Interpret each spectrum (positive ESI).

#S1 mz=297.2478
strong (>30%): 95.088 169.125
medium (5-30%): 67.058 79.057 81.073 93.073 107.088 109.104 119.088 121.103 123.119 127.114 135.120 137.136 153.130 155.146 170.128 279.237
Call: By mass alone: 123.119 C9H15+, 121.103 C9H13+. No confident formula. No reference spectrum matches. It comes off at 7.0 min.

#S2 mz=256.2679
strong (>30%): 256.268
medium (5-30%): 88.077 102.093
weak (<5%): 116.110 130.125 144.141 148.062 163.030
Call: By mass alone: 102.093 C5H12NO+, 88.077 C4H10NO+. No confident formula. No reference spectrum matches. It comes off at 7.8 min.

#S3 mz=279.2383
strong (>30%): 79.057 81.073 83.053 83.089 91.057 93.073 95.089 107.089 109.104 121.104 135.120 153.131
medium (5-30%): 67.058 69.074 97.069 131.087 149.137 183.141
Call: No confident formula. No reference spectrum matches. It comes off at 7.1 min.

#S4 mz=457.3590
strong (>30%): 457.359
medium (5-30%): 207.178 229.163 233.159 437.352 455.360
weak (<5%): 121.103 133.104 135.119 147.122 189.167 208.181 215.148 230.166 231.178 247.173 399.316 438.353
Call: Neutral losses: HF to 437.352. By mass alone: 135.119 C10H15+, 121.103 C9H13+. No confident formula. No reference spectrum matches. It comes off at 7.6 min.

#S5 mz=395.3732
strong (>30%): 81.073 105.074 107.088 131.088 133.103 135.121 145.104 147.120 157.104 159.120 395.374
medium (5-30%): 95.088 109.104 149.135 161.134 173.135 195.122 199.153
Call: No confident formula. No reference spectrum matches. It comes off at 7.8 min.

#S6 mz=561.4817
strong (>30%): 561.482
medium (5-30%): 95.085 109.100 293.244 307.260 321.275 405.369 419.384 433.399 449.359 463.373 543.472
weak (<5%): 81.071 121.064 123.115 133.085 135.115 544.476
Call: Neutral losses: H2O to 543.472. No confident formula. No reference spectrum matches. It comes off at 6.9 min.

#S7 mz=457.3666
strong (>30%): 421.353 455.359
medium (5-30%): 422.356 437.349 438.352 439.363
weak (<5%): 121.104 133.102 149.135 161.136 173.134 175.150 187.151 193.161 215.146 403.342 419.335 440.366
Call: Tentative formulas, best first: C30H49O3+ (score 0.57, explains 83%). Under C30H49O3+: fragments: 439.363 C30H47O2+, 421.353 C30H45O+, 215.146 C15H19O+, 175.150 C13H19+. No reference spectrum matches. It comes off at 8.0 min.

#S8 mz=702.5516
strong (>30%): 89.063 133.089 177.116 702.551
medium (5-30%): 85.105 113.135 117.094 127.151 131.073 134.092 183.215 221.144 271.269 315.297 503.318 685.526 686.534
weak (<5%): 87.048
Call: Neutral losses: NH3 to 685.526. By mass alone: 127.151 C9H19+. No confident formula. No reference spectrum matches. It comes off at 7.6 min.

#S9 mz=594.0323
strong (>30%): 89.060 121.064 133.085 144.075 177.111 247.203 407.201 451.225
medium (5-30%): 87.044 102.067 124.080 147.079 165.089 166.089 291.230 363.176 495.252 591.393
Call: By mass alone: 89.060 C4H9O2+, 87.044 C4H7O2+. Commonly read as 89.060 (polyethylene glycol unit), though other structures fit. No confident formula. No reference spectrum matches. It comes off at 6.9 min.

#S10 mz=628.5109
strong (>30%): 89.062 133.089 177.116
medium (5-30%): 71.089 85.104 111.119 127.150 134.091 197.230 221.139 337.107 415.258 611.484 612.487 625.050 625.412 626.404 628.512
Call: Neutral losses: NH3 to 611.484. By mass alone: 127.150 C9H19+, 89.062 C4H9O2+. Commonly read as 89.062 (polyethylene glycol unit), though other structures fit. No confident formula. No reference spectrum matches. It comes off at 7.8 min.

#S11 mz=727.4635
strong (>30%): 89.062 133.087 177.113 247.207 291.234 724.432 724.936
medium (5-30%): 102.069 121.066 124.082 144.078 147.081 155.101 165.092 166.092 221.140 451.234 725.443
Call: By mass alone: 89.062 C4H9O2+. Commonly read as 89.062 (polyethylene glycol unit), though other structures fit. No confident formula. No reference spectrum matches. It comes off at 6.9 min.

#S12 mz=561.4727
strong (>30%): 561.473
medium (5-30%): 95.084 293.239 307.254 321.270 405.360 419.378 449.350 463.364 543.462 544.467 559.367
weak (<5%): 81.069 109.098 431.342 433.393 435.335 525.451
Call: Neutral losses: H2O to 543.462, 2 H2O to 525.451. Tentative formulas, best first: C33H61N4O3+ (score 0.18, explains 76%). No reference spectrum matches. It comes off at 6.8 min.

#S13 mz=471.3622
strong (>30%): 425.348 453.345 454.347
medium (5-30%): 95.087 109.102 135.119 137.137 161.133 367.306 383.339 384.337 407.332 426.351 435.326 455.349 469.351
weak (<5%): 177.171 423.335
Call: Tentative composition C29H47N2O3+. A better scan would help confirm this. It comes off at 7.9 min.

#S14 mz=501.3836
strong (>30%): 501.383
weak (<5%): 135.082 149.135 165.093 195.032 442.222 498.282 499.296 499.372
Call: Tentative composition C26H54NaO7+. This ion alone may not settle the call. It comes off at 8.2 min.

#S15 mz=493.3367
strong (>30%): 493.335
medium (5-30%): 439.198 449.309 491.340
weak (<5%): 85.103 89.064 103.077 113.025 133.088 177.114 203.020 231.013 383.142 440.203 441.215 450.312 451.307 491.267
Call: By mass alone: 113.025 C5H5O3+, 85.103 C6H13+. No confident formula. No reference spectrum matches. It comes off at 8.1 min.

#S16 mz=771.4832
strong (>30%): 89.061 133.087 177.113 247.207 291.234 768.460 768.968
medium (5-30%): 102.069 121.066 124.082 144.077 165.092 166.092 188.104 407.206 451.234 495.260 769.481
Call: By mass alone: 89.061 C4H9O2+. Commonly read as 89.061 (polyethylene glycol unit), though other structures fit. No confident formula. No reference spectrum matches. It comes off at 6.9 min.

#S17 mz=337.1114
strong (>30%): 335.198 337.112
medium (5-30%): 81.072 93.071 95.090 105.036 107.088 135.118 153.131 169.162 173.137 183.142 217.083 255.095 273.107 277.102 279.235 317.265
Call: By mass alone: 135.118 C10H15+, 93.071 C7H9+, 81.072 C6H9+. No confident formula. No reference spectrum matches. It comes off at 7.1 min.

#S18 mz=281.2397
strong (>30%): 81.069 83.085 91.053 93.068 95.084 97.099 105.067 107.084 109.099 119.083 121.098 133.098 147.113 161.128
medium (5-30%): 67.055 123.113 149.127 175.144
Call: By mass alone: 149.127 C6H17N2O2+, 67.055 C5H7+. No confident formula. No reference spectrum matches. It comes off at 6.9 min.

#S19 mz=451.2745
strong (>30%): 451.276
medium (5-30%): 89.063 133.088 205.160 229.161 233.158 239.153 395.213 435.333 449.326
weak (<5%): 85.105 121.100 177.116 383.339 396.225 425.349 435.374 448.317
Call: Neutral losses: C4H8 to 395.213. No confident formula. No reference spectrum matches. It comes off at 7.9 min.

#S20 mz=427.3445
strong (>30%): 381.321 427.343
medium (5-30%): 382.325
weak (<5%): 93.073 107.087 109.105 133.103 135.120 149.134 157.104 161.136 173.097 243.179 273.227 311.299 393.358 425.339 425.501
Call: By mass alone: 149.134 C11H17+, 107.087 C8H11+. No confident formula. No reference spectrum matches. It comes off at 8.0 min.

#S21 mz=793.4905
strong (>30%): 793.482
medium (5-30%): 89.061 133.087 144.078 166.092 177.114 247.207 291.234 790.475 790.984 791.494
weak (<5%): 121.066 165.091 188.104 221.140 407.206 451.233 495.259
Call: By mass alone: 89.061 C4H9O2+. Commonly read as 89.061 (polyethylene glycol unit), though other structures fit. No confident formula. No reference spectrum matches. It comes off at 6.9 min.

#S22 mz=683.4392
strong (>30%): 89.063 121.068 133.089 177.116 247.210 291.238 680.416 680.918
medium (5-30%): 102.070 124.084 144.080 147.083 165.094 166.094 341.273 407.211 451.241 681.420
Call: Tentative composition C35H64NaO11+. A better scan would help confirm this. It comes off at 7.0 min.

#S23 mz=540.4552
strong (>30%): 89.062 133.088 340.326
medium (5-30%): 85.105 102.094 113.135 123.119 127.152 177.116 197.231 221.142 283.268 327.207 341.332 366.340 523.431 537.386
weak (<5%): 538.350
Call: Neutral losses: NH3 to 523.431. By mass alone: 123.119 C9H15+. No confident formula. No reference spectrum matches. It comes off at 7.7 min.

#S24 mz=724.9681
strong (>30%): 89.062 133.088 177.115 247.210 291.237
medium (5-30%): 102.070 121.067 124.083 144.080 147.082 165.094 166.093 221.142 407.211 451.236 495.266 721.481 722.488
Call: By mass alone: 89.062 C4H9O2+. Commonly read as 89.062 (polyethylene glycol unit), though other structures fit. No confident formula. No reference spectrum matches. It comes off at 7.0 min.

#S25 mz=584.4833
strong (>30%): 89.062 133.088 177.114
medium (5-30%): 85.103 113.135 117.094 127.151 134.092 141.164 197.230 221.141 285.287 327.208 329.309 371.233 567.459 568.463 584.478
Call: Tentative composition C34H66NO6+. This spectrum alone may not be enough to confirm it. It comes off at 7.8 min.
Peak assignments: 567.459 C34H63O6+ (loss of NH3) | 329.309 C20H41O3+ | 141.164 C10H21+ | 127.151 C9H19+ | 113.135 C8H17+ | 85.103 C6H13+

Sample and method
Sample origin: Homo sapiens
Acquired on: maXis
Study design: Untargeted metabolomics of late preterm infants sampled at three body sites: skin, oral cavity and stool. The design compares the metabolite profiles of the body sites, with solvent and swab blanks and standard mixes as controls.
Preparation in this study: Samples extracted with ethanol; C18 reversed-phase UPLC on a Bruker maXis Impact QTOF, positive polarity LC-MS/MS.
Method: C18 RP-UPLC maXis Impact positive mode
Clinical group: healthy late preterm infant
Material: oral cavity swab
Tags: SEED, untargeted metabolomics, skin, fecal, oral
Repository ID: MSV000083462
